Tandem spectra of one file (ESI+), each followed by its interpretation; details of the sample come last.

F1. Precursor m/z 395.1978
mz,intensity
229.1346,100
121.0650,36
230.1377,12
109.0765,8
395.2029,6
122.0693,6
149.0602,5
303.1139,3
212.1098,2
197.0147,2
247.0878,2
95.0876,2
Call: Tentative composition C23H27N2O4+. (p = 0.51). tR 4.2 min.
Assigned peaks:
  229.1346 C14H17N2O+
  149.0602 C9H9O2+
  121.0650 C8H9O+
  109.0765 C6H9N2+

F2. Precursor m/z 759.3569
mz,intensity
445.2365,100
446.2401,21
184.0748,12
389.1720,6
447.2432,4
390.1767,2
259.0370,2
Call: Formula candidates: C40H55O14+ (score 0.19, explains 100%); C38H56NaO14+ (score 0.09, explains 100%). tR 7.5 min.

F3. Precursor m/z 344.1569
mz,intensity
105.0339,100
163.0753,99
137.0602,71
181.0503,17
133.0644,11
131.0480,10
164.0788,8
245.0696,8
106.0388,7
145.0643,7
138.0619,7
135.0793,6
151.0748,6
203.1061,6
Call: Tentative composition C20H23O5+. What was isolated is the M+1 isotope of that ion. (p = 0.71). tR 3.4 min.

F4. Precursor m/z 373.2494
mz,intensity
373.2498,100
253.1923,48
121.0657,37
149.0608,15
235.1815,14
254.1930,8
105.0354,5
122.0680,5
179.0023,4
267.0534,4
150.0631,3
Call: Formula candidates: C22H33N2O3+ (score 0.58, explains 83%). The first would be C22H32N2O3 as [M+H]+. Assuming C22H33N2O3+: fragment formulas: 253.1923 C14H25N2O2+, 235.1815 C14H23N2O+, 149.0608 C9H9O2+, 121.0657 C8H9O+, 105.0354 C7H5O+. tR 4.1 min.

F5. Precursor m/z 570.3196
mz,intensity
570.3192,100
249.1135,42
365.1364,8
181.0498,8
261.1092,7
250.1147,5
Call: Formula candidates: C29H49NO8P+ (score 0.13, explains 100%). tR 3.3 min.

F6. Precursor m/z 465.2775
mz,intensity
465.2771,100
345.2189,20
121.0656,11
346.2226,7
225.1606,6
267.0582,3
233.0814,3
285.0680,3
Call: Formula candidates: C25H41N2O4S+ (score 0.09, explains 91%). tR 4.1 min.

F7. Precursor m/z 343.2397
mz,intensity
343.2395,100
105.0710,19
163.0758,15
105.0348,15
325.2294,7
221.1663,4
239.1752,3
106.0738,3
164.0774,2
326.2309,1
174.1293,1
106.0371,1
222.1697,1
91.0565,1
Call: Formula candidates: C21H31N2O2+ (score 0.54, explains 85%); C18H35N2O2S+ (score 0.10, explains 85%). The first would be C21H30N2O2 as [M+H]+. Assuming C21H31N2O2+: peaks explained: 325.2294 C21H29N2O+, 239.1752 C13H23N2O2+, 221.1663 C13H21N2O+, 174.1293 C12H16N+, 163.0758 C10H11O2+, 105.0710 C8H9+, 105.0348 C7H5O+. Losses from the precursor: H2O to 325.2294. tR 4.4 min.

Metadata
Sample origin: Homo sapiens
Instrument: maXis
Preparation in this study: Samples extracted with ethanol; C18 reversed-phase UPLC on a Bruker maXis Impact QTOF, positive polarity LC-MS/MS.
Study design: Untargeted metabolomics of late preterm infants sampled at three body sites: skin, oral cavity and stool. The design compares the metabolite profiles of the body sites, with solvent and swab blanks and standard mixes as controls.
Sample: material: feces; method: C18 RP-UPLC maXis Impact positive mode; clinical group: healthy late preterm infant
Keywords: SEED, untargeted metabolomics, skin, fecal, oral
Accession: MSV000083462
